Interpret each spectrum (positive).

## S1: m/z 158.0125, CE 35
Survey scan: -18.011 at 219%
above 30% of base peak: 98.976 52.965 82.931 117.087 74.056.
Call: Likely inorganic or metal-containing ion. (p = 0.65). Observed at 13.4 min.

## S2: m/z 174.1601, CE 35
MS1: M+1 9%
above 30% of base peak: 100.076 [C5H10NO+]. 10-30%: 174.161 [C8H20N3O+ precursor] 72.045 [C3H6NO+] 121.123. below 10%: 88.021.
Call: C8H20N3O+; most likely C8H19N3O as [M+H]+. No structure assigned. Likely class: Carboxylic acids and derivatives. (p = 0.77). Observed at 13.4 min.

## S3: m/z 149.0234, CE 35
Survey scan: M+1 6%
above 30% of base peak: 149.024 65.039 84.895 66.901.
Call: The ion is C8H5O3+. Observed at 13.4 min.

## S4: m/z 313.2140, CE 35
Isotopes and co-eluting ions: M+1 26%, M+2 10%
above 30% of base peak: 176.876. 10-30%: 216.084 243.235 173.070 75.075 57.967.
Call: The ion is C16H34KO3+. Another ion of the same compound would help confirm this. Some main peaks are unassigned, so the spectrum may be mixed. Observed at 13.5 min.

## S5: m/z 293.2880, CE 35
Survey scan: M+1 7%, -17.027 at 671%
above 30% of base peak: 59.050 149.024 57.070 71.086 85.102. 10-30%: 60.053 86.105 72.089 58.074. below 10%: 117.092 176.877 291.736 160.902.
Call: C16H38NO3+; most likely C16H34O3 as [M+NH4]+. No structure assigned. What was isolated is the M+1 isotope of that ion. (p = 0.89). Observed at 13.5 min.

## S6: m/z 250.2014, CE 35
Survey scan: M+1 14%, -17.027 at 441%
above 30% of base peak: 57.034 [C3H5O+] 59.050 [C3H7O+]. 10-30%: 176.876 149.992 150.000 99.081 [C6H11O+]. below 10%: 149.977 157.123 [C9H17O2+] 81.070 [C6H9+] 115.076 [C6H11O2+] 148.107 52.943 85.030 50.080.
Call: Best ion formula, uncertain: C12H28NO4+. (p = 0.67). Observed at 13.5 min.
Ranked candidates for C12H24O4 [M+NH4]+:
C=CCOCC(C)OCC(C)OCC(C)O 31%
2-[2-(2-prop-2-enoxypropoxy)propoxy]propan-1-ol, C=CCOC(C)COC(C)COC(C)CO 5%
other 64%

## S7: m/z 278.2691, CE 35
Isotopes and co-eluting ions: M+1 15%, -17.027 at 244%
above 30% of base peak: 59.050 [C3H7O+] 103.076 [C5H11O2+] 57.070 [C4H9+] 71.086 [C5H11+] 85.102 [C6H13+]. 10-30%: 121.087 [C5H13O3+]. below 10%: 149.024 219.058.
Call: [M+NH4]+ of C15H32O3; a weak lead is 1-[2-(2-methoxyethoxy)ethoxy]decane, CCCCCCCCCCOCCOCCOC or something close to it. (p = 0.52). Observed at 13.5 min.
Ranked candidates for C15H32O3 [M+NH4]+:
1-[2-(2-methoxyethoxy)ethoxy]decane, CCCCCCCCCCOCCOCCOC 52%
2-(1-decoxypropan-2-yloxy)ethanol, CCCCCCCCCCOCC(C)OCCO 4%
other 44%

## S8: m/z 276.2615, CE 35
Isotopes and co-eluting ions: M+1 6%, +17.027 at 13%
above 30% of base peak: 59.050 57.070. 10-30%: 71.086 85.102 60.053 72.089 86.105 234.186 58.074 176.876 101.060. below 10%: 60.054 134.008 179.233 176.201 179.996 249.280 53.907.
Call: C16H35O3+; most likely C16H34O3 as [M+H]+. No structure assigned. What was isolated is the M+1 isotope of that ion. (p = 0.92). Observed at 13.5 min.

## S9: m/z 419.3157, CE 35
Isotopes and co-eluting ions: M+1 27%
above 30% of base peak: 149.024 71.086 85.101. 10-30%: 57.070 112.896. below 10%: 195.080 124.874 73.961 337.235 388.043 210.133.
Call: Candidate ion formulas, none certain: C26H43O4+, score 0.77. Top candidate: [M+H]+ of C26H42O4. Under C26H43O4+: main product ions: 149.024 C8H5O3+, 85.101 C6H13+, 71.086 C5H11+, 57.070 C4H9+. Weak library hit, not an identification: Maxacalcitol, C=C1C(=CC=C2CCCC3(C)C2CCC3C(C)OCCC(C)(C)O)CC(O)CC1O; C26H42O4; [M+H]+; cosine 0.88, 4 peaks. Observed at 13.5 min.

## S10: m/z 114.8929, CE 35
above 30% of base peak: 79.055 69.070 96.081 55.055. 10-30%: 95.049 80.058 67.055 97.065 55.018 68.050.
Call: No annotation. The spectrum may be mixed. Observed at 13.5 min.

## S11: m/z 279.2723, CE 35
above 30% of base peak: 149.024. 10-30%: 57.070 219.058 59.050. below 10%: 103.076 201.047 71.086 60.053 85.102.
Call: The ion is C15H36NO3+. What was isolated is the M+1 isotope of that ion. The spectrum may be mixed. Observed at 13.5 min.

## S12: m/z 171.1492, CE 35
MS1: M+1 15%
above 30% of base peak: 72.045 [C3H6NO+] 89.071 [C3H9N2O+] 171.150 [C9H19N2O+ precursor] 94.930. 10-30%: 112.896 117.040.
Call: C9H19N2O+; most likely C9H18N2O as [M+H]+. No structure assigned. Likely class: Organic carbonic acids and derivatives. (p = 0.77). Observed at 13.5 min.
Ranked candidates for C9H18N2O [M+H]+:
3-Cyclohexyl-1,1-dimethylurea, CN(C)C(=O)NC1CCCCC1 21%
other 79%

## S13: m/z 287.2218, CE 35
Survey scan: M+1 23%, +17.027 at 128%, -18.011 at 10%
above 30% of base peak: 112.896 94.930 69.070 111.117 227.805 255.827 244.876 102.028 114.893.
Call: Best ion formula, uncertain: C16H31O4+. A better scan would help confirm this. Some main peaks are unassigned, so the spectrum may be mixed. Observed at 13.5 min.

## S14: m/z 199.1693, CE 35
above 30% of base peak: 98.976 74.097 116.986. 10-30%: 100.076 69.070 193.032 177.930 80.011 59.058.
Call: Best ion formula, uncertain: C12H23O2+. Some main peaks are unassigned, so the spectrum may be mixed. The spectrum may be mixed. Observed at 13.5 min.

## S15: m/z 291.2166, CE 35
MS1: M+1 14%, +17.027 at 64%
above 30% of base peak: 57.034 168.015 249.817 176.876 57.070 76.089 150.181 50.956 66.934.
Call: A weak lead: MG 12:0;O, C15H30O5, [M+H]+. Some main peaks are unassigned, so the spectrum may be mixed. Observed at 13.5 min.

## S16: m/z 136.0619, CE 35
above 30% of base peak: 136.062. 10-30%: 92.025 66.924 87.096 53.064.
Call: The ion is C5H6N5+. The spectrum may be mixed. Observed at 13.5 min.

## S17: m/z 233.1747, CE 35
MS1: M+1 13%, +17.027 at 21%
above 30% of base peak: 57.034 [C3H5O+]. 10-30%: 59.049 [C3H7O+]. below 10%: 68.007 175.046 200.056 156.986.
Call: Best ion formula, uncertain: C12H25O4+. (p = 0.87). Observed at 13.5 min.

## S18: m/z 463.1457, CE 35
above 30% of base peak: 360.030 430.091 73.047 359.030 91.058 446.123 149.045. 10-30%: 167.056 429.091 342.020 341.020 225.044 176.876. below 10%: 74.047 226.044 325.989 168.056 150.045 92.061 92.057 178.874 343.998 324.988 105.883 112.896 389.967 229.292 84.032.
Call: Likely siloxane background ion. (p = 0.95). Observed at 13.5 min.

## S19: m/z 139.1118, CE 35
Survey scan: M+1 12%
above 30% of base peak: 69.034 [C4H5O+] 139.113 [C9H15O+ precursor]. 10-30%: 83.049 [C5H7O+] 53.004 79.945 97.113.
Call: [M+H]+ of C9H14O; a weak lead is Isophorone, CC1=CC(=O)CC(C)(C)C1 or something close to it. (p = 0.53). Observed at 13.5 min.
Ranked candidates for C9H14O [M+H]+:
Isophorone, CC1=CC(=O)CC(C)(C)C1 48%
Nona-2,5-dien-4-one, CC=CC(=O)C=CCCC 7%
3,5,6-trimethylcyclohex-2-en-1-one, CC1=CC(=O)C(C)C(C)C1 4%
other 41%

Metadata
Organism or sample type: Vibrio cholerae
Instrument: Thermo Fusion Orbitrap
Study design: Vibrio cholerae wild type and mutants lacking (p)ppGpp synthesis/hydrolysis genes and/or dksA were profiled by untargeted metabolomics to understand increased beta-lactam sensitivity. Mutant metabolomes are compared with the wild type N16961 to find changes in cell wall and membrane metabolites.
Sample: strain: N16961 background; method: hilic pos; material: bacterial cells; factor: mutanat; sample source: Bacterial origin
Dataset: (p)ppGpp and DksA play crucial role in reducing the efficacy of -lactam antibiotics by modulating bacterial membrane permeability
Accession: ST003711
